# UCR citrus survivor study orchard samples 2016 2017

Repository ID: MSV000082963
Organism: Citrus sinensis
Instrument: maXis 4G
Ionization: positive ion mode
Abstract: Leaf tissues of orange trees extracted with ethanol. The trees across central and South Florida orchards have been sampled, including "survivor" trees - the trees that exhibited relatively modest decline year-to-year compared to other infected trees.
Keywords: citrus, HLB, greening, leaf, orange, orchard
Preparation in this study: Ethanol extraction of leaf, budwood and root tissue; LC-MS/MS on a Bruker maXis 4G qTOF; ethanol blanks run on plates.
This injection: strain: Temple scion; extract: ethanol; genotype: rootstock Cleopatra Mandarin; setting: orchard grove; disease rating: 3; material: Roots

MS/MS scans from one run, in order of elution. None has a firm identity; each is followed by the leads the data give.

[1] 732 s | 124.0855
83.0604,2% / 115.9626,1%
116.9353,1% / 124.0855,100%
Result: Reads as inorganic or metal-containing ion. This scan alone may not settle the call.

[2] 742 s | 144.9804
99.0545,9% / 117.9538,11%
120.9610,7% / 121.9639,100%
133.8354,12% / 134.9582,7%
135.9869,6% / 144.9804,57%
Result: Ion formula probably C2H7ClO3P+. This scan alone may not settle the call. Some main peaks are unassigned, so the spectrum may be mixed.

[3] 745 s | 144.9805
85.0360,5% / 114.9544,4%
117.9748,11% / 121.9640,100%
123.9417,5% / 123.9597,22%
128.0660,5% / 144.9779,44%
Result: Reads as inorganic or metal-containing ion.

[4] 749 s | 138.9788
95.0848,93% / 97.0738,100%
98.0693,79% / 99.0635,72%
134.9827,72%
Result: Reads as inorganic or metal-containing ion. This scan alone may not settle the call.

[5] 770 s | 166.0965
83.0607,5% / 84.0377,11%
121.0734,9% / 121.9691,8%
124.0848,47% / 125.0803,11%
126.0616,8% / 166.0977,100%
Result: Ion formula probably C8H12N3O+. This scan alone may not settle the call.

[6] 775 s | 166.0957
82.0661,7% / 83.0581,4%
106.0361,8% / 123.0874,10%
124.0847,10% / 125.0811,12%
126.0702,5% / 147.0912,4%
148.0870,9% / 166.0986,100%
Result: Precursor loses C2H2O to 124.0847. Fragments with one fitting formula: 82.0661 C5H8N+.

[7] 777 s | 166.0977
83.0583,14% / 121.0631,19%
123.0515,20% / 123.0901,67% (C7H11N2+ (loss of HNCO))
124.0875,88% (C6H10N3+ (loss of C2H2O)) / 125.0861,51%
148.0845,24% / 149.0957,18%
150.0467,22% / 166.0953,100% (C8H12N3O+ (precursor))
Result: Ion formula probably C8H12N3O+. This scan alone may not settle the call.

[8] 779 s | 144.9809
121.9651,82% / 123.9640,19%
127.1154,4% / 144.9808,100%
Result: Reads as inorganic or metal-containing ion. This scan alone may not settle the call.
